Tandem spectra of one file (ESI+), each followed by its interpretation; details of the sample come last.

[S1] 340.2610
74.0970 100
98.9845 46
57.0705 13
Low-mass fragments fit 74.0970 C4H12N+, 57.0705 C4H9+. It comes off at 9.8 min.

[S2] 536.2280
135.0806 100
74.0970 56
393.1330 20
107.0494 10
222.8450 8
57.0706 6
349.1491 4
Low-mass fragments fit 135.0806 C9H11O+, 107.0494 C7H7O+, 74.0970 C4H12N+. It comes off at 9.8 min.

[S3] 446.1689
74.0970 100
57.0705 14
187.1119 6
Ranked ion formulas (unconfirmed): C24H33BrNO2+ (score 0.25, explains 82%); C18H29N3O8P+ (score 0.09, explains 82%). Low-mass fragments fit 74.0970 C4H12N+, 57.0705 C4H9+. It comes off at 9.8 min.

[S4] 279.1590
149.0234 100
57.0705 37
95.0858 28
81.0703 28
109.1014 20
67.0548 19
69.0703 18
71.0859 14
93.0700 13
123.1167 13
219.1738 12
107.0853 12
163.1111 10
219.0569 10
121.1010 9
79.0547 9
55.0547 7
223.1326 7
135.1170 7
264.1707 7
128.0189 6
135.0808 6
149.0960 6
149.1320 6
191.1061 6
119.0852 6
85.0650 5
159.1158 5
[M+H]+ of C16H22O4; a weak lead is Dibutyl phthalate, CCCCOC(=O)c1ccccc1C(=O)OCCCC or something close to it. Likely class: Benzene and substituted derivatives. It comes off at 9.8 min.
Ranked candidates for C16H22O4 [M+H]+: 64% Dibutyl phthalate, CCCCOC(=O)c1ccccc1C(=O)OCCCC; 6% Diisobutyl phthalate, CC(C)COC(=O)c1ccccc1C(=O)OCC(C)C; 30% not listed
Fragment ions: 55.0547 C4H7+; 57.0705 C4H9+; 67.0548 C5H7+; 69.0703 C5H9+; 71.0859 C5H11+; 79.0547 C6H7+; 81.0703 C6H9+; 85.0650 C5H9O+; 93.0700 C7H9+; 95.0858 C7H11+; 107.0853 C8H11+; 109.1014 C8H13+; 119.0852 C9H11+; 121.1010 C9H13+; 123.1167 C9H15+; 135.0808 C9H11O+; 135.1170 C10H15+; 149.0234 C8H5O3+; 149.0960 C10H13O+; 149.1320 C11H17+

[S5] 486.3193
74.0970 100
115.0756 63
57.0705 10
Ranked ion formulas (unconfirmed): C22H49NO8P+ (score 0.45, explains 88%). Low-mass fragments fit 115.0756 C6H11O2+, 74.0970 C4H12N+, 57.0705 C4H9+. It comes off at 9.8 min.

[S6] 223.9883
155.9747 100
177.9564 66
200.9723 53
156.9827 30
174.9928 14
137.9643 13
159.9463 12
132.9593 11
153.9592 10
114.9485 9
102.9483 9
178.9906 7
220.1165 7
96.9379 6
Likely inorganic or metal-containing ion. It comes off at 9.8 min.

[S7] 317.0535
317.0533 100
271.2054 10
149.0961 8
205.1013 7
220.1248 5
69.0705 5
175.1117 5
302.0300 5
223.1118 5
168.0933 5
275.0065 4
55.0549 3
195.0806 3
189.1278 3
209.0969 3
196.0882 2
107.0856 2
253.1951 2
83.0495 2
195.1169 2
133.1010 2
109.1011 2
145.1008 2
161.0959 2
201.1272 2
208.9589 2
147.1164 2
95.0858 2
Losses from the precursor: C3H6 to 275.0065. Low-mass fragments fit 109.1011 C8H13+, 107.0856 C8H11+, 95.0858 C7H11+, 83.0495 C5H7O+, 69.0705 C5H9+. It comes off at 9.8 min.

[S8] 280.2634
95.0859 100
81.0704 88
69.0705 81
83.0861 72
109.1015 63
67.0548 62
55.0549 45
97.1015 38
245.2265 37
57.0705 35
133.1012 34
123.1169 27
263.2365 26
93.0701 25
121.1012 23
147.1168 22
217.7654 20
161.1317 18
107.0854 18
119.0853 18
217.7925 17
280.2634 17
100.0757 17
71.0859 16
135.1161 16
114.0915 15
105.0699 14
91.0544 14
A weak lead: FA 18:2 amide, C18H33NO, [M+H]+. It comes off at 9.8 min.
Fragment ions: 55.0549 C4H7+; 57.0705 C4H9+; 67.0548 C5H7+; 69.0705 C5H9+; 71.0859 C5H11+; 81.0704 C6H9+; 83.0861 C6H11+; 91.0544 C7H7+; 93.0701 C7H9+; 95.0859 C7H11+; 97.1015 C7H13+; 100.0757 C5H10NO+; 105.0699 C8H9+; 107.0854 C8H11+; 109.1015 C8H13+; 114.0915 C6H12NO+; 119.0853 C9H11+; 121.1012 C9H13+; 123.1169 C9H15+; 133.1012 C10H13+; 147.1168 C11H15+; 245.2265 C18H29+ loss of H2O + NH3; 280.2634 C18H34NO+ (precursor)

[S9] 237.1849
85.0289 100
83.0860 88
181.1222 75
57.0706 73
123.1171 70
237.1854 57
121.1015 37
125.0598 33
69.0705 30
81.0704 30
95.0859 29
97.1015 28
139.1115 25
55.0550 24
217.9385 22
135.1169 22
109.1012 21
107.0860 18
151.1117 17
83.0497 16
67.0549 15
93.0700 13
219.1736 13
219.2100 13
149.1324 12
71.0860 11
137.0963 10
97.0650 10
Ion C15H25O2+, likely [M+H]+ of C15H24O2; structure open. It comes off at 9.9 min.
Fragment ions: 55.0550 C4H7+; 57.0706 C4H9+; 67.0549 C5H7+; 69.0705 C5H9+; 71.0860 C5H11+; 81.0704 C6H9+; 83.0497 C5H7O+; 83.0860 C6H11+; 85.0289 C4H5O2+; 93.0700 C7H9+; 95.0859 C7H11+; 97.0650 C6H9O+; 97.1015 C7H13+; 107.0860 C8H11+; 109.1012 C8H13+; 121.1015 C9H13+; 123.1171 C9H15+; 125.0598 C7H9O2+; 135.1169 C10H15+; 137.0963 C9H13O+; 139.1115 C9H15O+ loss of C6H10O; 149.1324 C11H17+ loss of C4H8O2; 151.1117 C10H15O+ loss of C5H10O; 181.1222 C11H17O2+ loss of C4H8; 237.1854 C15H25O2+ (precursor)

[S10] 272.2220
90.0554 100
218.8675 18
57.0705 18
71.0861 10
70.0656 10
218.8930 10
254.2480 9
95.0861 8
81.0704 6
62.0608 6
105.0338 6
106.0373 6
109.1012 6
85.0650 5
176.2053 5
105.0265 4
Ion C15H30NO3+, likely [M+H]+ of C15H29NO3; structure open. It comes off at 9.9 min.
Ranked candidates for C15H29NO3 [M+H]+: 30% 2-(dodecanoylamino)propanoic acid, CCCCCCCCCCCC(=O)NC(C)C(=O)O; 13% N-Dodecanoyl-N-methylglycine, CCCCCCCCCCCC(=O)N(C)CC(=O)O; 57% not listed
Fragment ions: 57.0705 C4H9+; 62.0608 C2H8NO+; 70.0656 C4H8N+; 71.0861 C5H11+; 81.0704 C6H9+; 85.0650 C5H9O+; 90.0554 C3H8NO2+; 95.0861 C7H11+; 105.0338 C7H5O+; 109.1012 C8H13+

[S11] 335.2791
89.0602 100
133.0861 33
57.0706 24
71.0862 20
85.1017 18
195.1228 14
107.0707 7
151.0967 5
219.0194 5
[M+H]+ of C18H38O5; a weak lead is 2-[2-[2-(2-decoxyethoxy)ethoxy]ethoxy]ethanol, CCCCCCCCCCOCCOCCOCCOCCO or something close to it. Likely class: Organooxygen compounds. It comes off at 9.9 min.
Ranked candidates for C18H38O5 [M+H]+: 69% 2-[2-[2-(2-decoxyethoxy)ethoxy]ethoxy]ethanol, CCCCCCCCCCOCCOCCOCCOCCO; 31% not listed
Fragment ions: 57.0706 C4H9+; 71.0862 C5H11+; 85.1017 C6H13+; 107.0707 C4H11O3+; 151.0967 C6H15O4+; 195.1228 C8H19O5+

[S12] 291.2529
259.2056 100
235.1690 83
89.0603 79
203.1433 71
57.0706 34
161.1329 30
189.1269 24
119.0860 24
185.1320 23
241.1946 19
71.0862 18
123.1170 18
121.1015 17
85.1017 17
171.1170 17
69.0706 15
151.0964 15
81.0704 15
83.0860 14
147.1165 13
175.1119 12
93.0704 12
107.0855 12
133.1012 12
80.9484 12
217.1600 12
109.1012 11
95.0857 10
The ion is C16H35O4+. It comes off at 9.9 min.

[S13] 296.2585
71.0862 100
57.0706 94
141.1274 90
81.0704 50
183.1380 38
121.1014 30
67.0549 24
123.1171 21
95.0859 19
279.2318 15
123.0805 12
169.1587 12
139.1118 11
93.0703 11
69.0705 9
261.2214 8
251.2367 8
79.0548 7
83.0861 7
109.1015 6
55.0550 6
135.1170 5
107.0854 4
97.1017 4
Ion C18H34NO2+, likely [M+NH4]+ of C18H30O2; structure open. It comes off at 9.9 min.
Fragment ions: 55.0550 C4H7+; 57.0706 C4H9+; 67.0549 C5H7+; 69.0705 C5H9+; 71.0862 C5H11+; 79.0548 C6H7+; 81.0704 C6H9+; 83.0861 C6H11+; 93.0703 C7H9+; 95.0859 C7H11+; 97.1017 C7H13+; 107.0854 C8H11+; 109.1015 C8H13+; 121.1014 C9H13+; 123.0805 C8H11O+; 123.1171 C9H15+; 135.1170 C10H15+; 139.1118 C9H15O+; 141.1274 C9H17O+; 169.1587 C11H21O+; 183.1380 C11H19O2+; 261.2214 C18H29O+ loss of H2O + NH3

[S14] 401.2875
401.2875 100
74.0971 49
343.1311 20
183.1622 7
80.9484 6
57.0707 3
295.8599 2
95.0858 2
Ion formula probably C20H42NaO6+. Another ion of the same compound would help confirm this. It comes off at 9.9 min.

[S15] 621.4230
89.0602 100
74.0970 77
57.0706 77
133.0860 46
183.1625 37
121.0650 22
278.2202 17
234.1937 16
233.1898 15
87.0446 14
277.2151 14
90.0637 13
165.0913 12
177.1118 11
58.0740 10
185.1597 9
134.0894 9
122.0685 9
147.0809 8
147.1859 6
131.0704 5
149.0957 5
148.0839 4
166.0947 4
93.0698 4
Low-mass fragments fit 133.0860 C6H13O3+, 131.0704 C6H11O3+, 121.0650 C8H9O+, 89.0602 C4H9O2+, 87.0446 C4H7O2+, 74.0970 C4H12N+. It comes off at 10.0 min.

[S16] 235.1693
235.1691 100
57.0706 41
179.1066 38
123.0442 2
Likely 3,5-Ditert-butyl-4-hydroxybenzaldehyde, CC(C)(C)c1cc(C=O)cc(C(C)(C)C)c1O (C15H22O2, [M+H]+). It comes off at 10.0 min.
Ranked candidates for C15H22O2 [M+H]+: 88% 3,5-Ditert-butyl-4-hydroxybenzaldehyde, CC(C)(C)c1cc(C=O)cc(C(C)(C)C)c1O; 6% 3,5-Di-tert-butylsalicylaldehyde, CC(C)(C)c1cc(C=O)c(O)c(C(C)(C)C)c1; 6% not listed
Fragment ions: 57.0706 C4H9+ from *C(C)(C)C; 123.0442 C7H7O2+; 179.1066 C11H15O2+ from *c1cc(C=O)cc(C(C)(C)C)c1O; 235.1691 C15H23O2+ (precursor)

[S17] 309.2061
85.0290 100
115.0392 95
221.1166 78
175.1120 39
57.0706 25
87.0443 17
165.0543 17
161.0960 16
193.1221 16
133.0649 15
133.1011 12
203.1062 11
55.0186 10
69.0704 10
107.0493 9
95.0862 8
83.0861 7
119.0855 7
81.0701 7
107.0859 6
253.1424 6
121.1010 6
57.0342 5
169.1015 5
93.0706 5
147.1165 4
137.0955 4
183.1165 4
Ion C18H29O4+, likely [M+H]+ of C18H28O4; structure open. It comes off at 10.0 min.
Fragment ions: 55.0186 C3H3O+; 57.0342 C3H5O+; 57.0706 C4H9+; 69.0704 C5H9+; 81.0701 C6H9+; 83.0861 C6H11+; 85.0290 C4H5O2+; 87.0443 C4H7O2+; 93.0706 C7H9+; 95.0862 C7H11+; 107.0493 C7H7O+; 107.0859 C8H11+; 115.0392 C5H7O3+; 119.0855 C9H11+; 121.1010 C9H13+; 133.0649 C9H9O+; 133.1011 C10H13+; 147.1165 C11H15+; 161.0960 C11H13O+; 165.0543 C9H9O3+; 169.1015 C13H13+; 175.1120 C12H15O+; 193.1221 C12H17O2+

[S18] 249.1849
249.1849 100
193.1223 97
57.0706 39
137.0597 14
Likely 3',5'-Bis(tert-butyl)-4'-hydroxyacetophenone, CC(=O)c1cc(C(C)(C)C)c(O)c(C(C)(C)C)c1 (C16H24O2, [M+H]+). It comes off at 10.0 min.
Ranked candidates for C16H24O2 [M+H]+: 75% 3',5'-Bis(tert-butyl)-4'-hydroxyacetophenone, CC(=O)c1cc(C(C)(C)C)c(O)c(C(C)(C)C)c1; 3% 1-(3,5-ditert-butyl-2-hydroxyphenyl)ethanone, CC(=O)c1cc(C(C)(C)C)cc(C(C)(C)C)c1O; 3% 7-tert-butyl-2,2,8-trimethyl-3,4-dihydrochromen-6-ol, Cc1c2c(cc(O)c1C(C)(C)C)CCC(C)(C)O2; 19% not listed
Fragment ions: 57.0706 C4H9+ from *C(C)(C)C; 137.0597 C8H9O2+; 193.1223 C12H17O2+ from *c1cc(C(C)=O)cc(C(C)(C)C)c1O; 249.1849 C16H25O2+ (precursor)

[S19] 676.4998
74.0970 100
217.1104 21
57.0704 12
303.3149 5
Ranked ion formulas (unconfirmed): C36H70NO10+ (score 0.48, explains 72%). Low-mass fragments fit 74.0970 C4H12N+, 57.0704 C4H9+. It comes off at 10.0 min.

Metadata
Source given for the study: environmental samples
Instrument: Q Exactive
Study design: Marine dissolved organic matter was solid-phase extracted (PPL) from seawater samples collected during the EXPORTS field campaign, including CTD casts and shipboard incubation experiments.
Sample metadata: method: LC-MS/MS positive mode, Q Exactive; material: seawater dissolved organic matter (PPL extract); setting: shipboard incubation experiment
Dataset: LC-MS/MS based (pos mode) non-targeted Metabolomics from PPL solid-extracted DOM from EXPORTS ReRun
